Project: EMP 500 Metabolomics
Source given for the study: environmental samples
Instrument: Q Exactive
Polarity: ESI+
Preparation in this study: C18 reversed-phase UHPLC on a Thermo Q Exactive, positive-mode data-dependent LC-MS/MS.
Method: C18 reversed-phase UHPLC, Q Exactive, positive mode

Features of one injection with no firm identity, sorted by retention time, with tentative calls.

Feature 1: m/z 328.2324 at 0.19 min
# minor [up to 8%]
208.8832,288.7423,66.9877
# intermediate [8 to 33%]
73.0287 [C3H5O2+],264.8723,177.1115 [C8H17O4+]
# dominant [over 33%]
89.0598 [C4H9O2+],133.0859 [C6H13O3+],283.1749 [C12H27O7+]
Tentatively CCOCCOCCOCCOCCOCCOCCO (C14H30O7, [M+NH4]+). Class: Organooxygen compounds. Confidence 0.60.
Candidates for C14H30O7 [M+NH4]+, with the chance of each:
CCOCCOCCOCCOCCOCCOCCO (60%)
none of these (40%)

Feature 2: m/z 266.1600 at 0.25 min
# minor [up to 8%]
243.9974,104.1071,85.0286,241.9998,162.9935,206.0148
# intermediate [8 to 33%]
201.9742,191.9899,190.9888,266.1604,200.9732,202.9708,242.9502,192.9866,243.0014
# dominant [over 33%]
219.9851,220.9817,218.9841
Best ion formula, uncertain: C11H24NO6+. The call may need more than this one scan. Some main peaks are unassigned, so the spectrum may be mixed.

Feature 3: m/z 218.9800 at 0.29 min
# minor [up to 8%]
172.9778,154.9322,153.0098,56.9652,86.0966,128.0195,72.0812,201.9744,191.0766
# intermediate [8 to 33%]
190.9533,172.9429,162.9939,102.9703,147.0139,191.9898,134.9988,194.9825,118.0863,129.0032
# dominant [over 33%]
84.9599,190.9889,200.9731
Likely inorganic or metal-containing ion. Confidence 0.80.

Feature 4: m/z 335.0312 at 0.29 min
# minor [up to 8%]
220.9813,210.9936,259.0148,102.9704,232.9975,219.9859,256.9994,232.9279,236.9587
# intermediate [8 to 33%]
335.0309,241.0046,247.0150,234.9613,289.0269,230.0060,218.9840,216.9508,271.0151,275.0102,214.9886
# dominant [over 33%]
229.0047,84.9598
Likely metal adduct ion. Confidence 0.53.

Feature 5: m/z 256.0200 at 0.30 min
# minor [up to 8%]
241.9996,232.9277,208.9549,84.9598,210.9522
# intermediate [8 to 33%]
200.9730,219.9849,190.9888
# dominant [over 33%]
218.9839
Likely inorganic or metal-containing ion. Confidence 0.80.

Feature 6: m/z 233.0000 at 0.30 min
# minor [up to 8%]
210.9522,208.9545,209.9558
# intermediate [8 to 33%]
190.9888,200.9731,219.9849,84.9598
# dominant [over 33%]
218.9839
Likely inorganic or metal-containing ion. Confidence 0.80.

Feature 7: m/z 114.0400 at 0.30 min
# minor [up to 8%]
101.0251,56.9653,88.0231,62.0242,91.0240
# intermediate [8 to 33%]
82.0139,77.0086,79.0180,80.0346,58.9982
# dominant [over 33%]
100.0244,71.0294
Losses from the precursor: CH4O to 82.0139. No formula scored well. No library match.

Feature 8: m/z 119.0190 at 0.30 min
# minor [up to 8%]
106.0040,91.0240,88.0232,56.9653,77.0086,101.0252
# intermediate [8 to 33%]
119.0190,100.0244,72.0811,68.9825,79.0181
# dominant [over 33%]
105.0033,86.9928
Reads as magnesium adduct ion (MgC2H7O4+). Confidence 0.97.

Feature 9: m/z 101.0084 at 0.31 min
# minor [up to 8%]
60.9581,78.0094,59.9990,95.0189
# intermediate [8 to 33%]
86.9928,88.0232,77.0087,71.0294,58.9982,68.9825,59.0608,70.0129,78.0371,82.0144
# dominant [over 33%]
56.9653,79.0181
Losses from the precursor: CH4O to 68.9825, C2H2O to 58.9982. No formula scored well. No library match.

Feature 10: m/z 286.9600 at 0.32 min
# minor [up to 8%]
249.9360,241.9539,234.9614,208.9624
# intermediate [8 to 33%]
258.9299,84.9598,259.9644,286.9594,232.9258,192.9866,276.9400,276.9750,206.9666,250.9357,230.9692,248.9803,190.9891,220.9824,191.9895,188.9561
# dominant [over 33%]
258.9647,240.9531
Likely inorganic or metal-containing ion. Confidence 0.80.

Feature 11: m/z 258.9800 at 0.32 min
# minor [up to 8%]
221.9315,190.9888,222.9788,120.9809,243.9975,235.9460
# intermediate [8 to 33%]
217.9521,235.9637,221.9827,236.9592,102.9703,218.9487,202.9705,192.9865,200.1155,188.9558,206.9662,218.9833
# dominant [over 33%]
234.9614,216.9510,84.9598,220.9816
Likely inorganic or metal-containing ion. Confidence 0.80.

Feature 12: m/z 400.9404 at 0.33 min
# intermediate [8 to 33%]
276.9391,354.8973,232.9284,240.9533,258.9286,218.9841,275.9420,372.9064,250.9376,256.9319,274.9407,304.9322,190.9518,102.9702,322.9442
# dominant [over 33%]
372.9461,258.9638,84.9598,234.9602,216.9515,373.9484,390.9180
Losses from the precursor: CO to 372.9461, C2H6O to 354.8973. No formula scored well. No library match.

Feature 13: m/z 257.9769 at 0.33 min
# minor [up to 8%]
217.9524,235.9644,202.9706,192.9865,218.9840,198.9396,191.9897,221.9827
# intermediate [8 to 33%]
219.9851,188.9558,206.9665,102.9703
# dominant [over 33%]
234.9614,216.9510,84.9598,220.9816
Likely inorganic or metal-containing ion. Confidence 0.80.

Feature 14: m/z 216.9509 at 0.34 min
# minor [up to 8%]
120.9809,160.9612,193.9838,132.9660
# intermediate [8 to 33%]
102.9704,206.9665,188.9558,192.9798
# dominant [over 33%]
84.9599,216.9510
Likely inorganic or metal-containing ion. Confidence 0.80.

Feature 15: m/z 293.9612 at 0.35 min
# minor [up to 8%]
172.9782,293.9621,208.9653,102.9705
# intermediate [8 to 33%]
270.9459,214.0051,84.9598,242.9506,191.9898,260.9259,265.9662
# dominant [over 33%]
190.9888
Likely inorganic or metal-containing ion. A better scan would help confirm this. Confidence 0.78.

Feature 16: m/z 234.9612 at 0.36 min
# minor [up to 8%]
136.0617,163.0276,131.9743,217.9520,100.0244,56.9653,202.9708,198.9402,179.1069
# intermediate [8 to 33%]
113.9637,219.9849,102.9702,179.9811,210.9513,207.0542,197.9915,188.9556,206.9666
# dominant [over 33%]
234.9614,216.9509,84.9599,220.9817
Likely inorganic or metal-containing ion. Confidence 0.80.

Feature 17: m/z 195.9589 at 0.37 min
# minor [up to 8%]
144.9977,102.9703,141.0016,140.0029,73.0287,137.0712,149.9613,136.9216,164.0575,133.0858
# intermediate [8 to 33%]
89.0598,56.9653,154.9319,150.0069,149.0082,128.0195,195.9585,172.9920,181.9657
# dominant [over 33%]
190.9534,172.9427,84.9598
Likely inorganic or metal-containing ion. Confidence 0.80.

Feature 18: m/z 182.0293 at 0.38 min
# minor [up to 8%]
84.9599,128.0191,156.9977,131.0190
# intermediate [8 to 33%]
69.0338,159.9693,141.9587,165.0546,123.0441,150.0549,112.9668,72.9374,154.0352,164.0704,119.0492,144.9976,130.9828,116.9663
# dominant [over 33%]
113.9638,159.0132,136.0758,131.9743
Losses from the precursor: CO to 154.0352. Small ions: 69.0338 C4H5O+. No formula scored well. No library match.

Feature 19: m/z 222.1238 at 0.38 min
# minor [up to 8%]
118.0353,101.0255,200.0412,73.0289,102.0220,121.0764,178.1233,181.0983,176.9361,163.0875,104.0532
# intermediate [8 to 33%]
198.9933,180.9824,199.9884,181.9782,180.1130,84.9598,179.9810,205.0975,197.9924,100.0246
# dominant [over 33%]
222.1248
Losses from the precursor: NH3 to 205.0975, C2H2O to 180.1130. Small ions: 73.0289 C3H5O2+. No formula scored well. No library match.

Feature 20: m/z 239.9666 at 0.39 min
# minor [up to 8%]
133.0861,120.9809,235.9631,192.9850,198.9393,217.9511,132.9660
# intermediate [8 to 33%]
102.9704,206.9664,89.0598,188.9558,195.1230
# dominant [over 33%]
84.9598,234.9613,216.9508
Reads as calcium adduct ion (CaC3H6NO9+). Confidence 0.56.

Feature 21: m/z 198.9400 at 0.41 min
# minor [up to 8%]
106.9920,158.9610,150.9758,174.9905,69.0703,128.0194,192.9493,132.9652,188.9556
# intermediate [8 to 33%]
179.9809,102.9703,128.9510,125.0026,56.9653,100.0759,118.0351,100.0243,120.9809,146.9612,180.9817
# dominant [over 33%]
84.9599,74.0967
Likely inorganic or metal-containing ion. A better scan would help confirm this. Confidence 0.78.

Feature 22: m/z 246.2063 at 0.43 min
# minor [up to 8%]
62.0605 [C2H8NO+],184.0966,84.0445 [C4H6NO+],106.0863 [C4H12NO2+],130.0503,240.9096,229.0977,223.9278,123.1166 [C9H15+],100.0760 [C5H10NO+],170.1290,222.9346,230.1027,202.1078,86.0967 [C5H12N+]
# intermediate [8 to 33%]
72.0811 [C4H10N+],146.1180 [C7H16NO2+],118.0863 [C5H12NO2+],73.0287 [C3H5O2+],84.9599
# dominant [over 33%]
246.2065 [C13H28NO3+ (precursor)],102.0914 [C5H12NO+]
Best ion formula, uncertain: C13H28NO3+. Confidence 0.59.
